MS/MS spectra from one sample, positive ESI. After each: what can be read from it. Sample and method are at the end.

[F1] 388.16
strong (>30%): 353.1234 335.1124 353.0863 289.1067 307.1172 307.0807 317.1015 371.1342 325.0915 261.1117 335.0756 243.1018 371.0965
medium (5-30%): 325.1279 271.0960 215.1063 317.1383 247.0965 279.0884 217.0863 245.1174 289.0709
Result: Unknown. tR 2.9 min.

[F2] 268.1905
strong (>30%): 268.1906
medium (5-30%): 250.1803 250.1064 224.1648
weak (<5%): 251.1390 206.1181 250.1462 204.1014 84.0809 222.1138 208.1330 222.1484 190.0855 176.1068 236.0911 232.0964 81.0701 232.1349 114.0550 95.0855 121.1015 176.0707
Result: Fragments with one fitting formula: 121.1015 C9H13+, 114.0550 C5H8NO2+, 95.0855 C7H11+, 84.0809 C5H10N+, 81.0701 C6H9+. tR 2.9 min.

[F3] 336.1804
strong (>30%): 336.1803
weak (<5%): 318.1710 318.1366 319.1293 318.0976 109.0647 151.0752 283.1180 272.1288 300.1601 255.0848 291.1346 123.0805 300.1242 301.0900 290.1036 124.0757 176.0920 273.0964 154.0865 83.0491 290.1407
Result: Fragments with one fitting formula: 154.0865 C8H12NO2+, 124.0757 C7H10NO+, 123.0805 C8H11O+, 109.0647 C7H9O+, 83.0491 C5H7O+. tR 3.1 min.

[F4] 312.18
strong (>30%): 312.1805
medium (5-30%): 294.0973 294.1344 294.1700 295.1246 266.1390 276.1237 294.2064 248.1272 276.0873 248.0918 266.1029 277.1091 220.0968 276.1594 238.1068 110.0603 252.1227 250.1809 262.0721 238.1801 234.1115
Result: Fragments with one fitting formula: 110.0603 C6H8NO+. tR 3.2 min.

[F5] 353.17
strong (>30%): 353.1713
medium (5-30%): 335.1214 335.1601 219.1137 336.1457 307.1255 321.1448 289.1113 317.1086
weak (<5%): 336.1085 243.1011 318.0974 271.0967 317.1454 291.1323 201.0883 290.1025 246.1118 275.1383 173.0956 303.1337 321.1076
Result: No annotation. tR 3.1 min.

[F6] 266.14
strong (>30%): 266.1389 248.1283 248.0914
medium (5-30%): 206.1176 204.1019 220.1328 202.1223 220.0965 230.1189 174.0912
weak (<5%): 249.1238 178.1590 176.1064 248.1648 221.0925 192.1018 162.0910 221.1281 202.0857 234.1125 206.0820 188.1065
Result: Likely calcium adduct ion: CaC11H25NO2Na+. tR 2.9 min.

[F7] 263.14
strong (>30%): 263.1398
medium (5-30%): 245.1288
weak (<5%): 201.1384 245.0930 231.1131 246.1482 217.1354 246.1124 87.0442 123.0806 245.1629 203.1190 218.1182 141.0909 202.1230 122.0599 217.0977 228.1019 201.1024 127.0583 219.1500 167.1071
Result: Fragments with one fitting formula: 167.1071 C10H15O2+, 141.0909 C8H13O2+, 123.0806 C8H11O+, 122.0599 C7H8NO+, 87.0442 C4H7O2+. tR 2.8 min.

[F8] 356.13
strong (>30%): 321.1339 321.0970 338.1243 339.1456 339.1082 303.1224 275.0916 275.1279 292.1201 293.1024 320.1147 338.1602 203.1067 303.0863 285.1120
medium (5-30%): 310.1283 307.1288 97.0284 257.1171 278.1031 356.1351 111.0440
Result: Fragments with one fitting formula: 111.0440 C6H7O2+, 97.0284 C5H5O2+. tR 3.5 min.

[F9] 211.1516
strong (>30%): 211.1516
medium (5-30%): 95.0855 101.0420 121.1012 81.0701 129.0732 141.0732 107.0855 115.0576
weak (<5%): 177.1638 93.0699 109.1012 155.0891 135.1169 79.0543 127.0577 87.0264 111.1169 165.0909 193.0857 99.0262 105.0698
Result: Fragments with one fitting formula: 135.1169 C10H15+, 121.1012 C9H13+, 111.1169 C8H15+, 109.1012 C8H13+, 107.0855 C8H11+, 95.0855 C7H11+, 93.0699 C7H9+, 81.0701 C6H9+, 79.0543 C6H7+. tR 3.4 min.

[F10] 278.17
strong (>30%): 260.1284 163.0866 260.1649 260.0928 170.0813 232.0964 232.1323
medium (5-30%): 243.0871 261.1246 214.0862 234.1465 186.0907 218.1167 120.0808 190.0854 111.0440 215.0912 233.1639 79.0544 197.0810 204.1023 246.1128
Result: Fragments with one fitting formula: 120.0808 C8H10N+, 79.0544 C6H7+. Commonly read as 120.0808 (phenylalanine immonium), though other structures fit. tR 3.0 min.

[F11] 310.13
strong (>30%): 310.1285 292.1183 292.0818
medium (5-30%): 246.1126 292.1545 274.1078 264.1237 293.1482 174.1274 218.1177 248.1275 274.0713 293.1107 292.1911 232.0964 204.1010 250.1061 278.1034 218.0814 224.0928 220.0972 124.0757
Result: Fragments with one fitting formula: 174.1274 C12H16N+, 124.0757 C7H10NO+. tR 3.3 min.

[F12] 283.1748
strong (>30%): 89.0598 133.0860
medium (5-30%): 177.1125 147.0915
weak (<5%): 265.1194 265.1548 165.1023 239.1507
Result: Fragments with one fitting formula: 147.0915 C9H11N2+, 133.0860 C6H13O3+, 89.0598 C4H9O2+. Commonly read as 133.0860 (polyethylene glycol unit), 89.0598 (polyethylene glycol unit), though other structures fit. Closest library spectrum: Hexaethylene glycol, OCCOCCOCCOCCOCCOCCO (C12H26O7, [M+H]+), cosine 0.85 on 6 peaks; too weak to name it. tR 2.9 min.

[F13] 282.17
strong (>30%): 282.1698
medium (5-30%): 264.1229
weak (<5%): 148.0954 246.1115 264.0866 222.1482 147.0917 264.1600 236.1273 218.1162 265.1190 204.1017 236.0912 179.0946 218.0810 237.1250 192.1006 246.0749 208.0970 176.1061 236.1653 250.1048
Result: Fragments with one fitting formula: 147.0917 C9H11N2+. tR 2.8 min.

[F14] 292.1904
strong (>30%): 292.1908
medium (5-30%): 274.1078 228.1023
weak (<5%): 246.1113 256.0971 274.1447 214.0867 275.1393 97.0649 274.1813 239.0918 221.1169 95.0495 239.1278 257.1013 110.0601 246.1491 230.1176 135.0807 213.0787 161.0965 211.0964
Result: Fragments with one fitting formula: 135.0807 C9H11O+, 110.0601 C6H8NO+, 97.0649 C6H9O+, 95.0495 C6H7O+. tR 3.1 min.

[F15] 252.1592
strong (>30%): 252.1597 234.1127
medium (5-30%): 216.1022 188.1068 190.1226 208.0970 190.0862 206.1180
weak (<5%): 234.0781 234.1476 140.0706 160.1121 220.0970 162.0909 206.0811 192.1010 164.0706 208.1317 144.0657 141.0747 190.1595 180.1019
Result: Fragments with one fitting formula: 160.1121 C11H14N+, 140.0706 C7H10NO2+. tR 2.8 min.

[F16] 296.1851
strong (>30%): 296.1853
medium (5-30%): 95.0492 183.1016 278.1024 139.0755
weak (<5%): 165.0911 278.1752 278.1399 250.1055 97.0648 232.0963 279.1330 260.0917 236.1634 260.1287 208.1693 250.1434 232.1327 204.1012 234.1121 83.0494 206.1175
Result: Fragments with one fitting formula: 165.0911 C10H13O2+, 139.0755 C8H11O2+, 97.0648 C6H9O+, 95.0492 C6H7O+, 83.0494 C5H7O+. tR 3.0 min.

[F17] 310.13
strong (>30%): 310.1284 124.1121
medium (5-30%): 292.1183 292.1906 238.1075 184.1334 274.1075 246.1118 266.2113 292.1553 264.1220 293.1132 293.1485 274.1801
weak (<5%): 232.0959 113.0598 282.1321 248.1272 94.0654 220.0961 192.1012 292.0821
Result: Fragments with one fitting formula: 124.1121 C8H14N+, 113.0598 C6H9O2+, 94.0654 C6H8N+. tR 2.9 min.

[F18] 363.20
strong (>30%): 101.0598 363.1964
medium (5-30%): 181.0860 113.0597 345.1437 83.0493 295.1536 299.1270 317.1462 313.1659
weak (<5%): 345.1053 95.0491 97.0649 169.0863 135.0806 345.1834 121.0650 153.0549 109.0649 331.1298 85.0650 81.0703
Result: Fragments with one fitting formula: 113.0597 C6H9O2+, 101.0598 C5H9O2+, 83.0493 C5H7O+. tR 3.5 min.

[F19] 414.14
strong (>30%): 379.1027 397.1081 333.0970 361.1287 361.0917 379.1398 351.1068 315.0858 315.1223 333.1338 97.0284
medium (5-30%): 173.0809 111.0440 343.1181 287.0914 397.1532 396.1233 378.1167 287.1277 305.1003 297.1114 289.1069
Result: Fragments with one fitting formula: 173.0809 C8H13O4+, 111.0440 C6H7O2+, 97.0284 C5H5O2+. tR 2.8 min.

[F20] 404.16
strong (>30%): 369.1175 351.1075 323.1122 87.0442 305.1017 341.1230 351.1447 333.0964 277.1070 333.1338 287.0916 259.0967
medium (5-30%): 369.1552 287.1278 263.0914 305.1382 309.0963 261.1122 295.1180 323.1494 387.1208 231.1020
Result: Reads as metal adduct ion. tR 3.3 min.

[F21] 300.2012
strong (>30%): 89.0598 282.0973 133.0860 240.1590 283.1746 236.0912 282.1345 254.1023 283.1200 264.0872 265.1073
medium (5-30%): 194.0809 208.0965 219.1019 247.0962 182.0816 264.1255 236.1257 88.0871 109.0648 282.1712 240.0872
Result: Fragments with one fitting formula: 109.0648 C7H9O+, 89.0598 C4H9O2+, 88.0871 C3H10N3+. Commonly read as 89.0598 (polyethylene glycol unit), though other structures fit. tR 2.9 min.

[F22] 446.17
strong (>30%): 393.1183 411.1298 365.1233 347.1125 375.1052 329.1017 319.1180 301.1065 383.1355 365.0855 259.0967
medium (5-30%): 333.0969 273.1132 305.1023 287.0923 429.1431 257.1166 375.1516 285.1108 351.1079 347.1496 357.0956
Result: No confident match or formula. tR 3.2 min.

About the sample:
Source given for the study: environmental samples
Instrument: Q Exactive
Preparation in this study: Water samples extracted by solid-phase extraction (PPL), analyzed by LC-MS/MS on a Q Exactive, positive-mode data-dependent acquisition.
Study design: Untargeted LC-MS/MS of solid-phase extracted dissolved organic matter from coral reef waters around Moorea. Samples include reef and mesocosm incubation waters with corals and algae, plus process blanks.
Setting: coral reef, Moorea
Material: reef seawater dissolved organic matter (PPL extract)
Extract: solid-phase extraction (PPL)
Study: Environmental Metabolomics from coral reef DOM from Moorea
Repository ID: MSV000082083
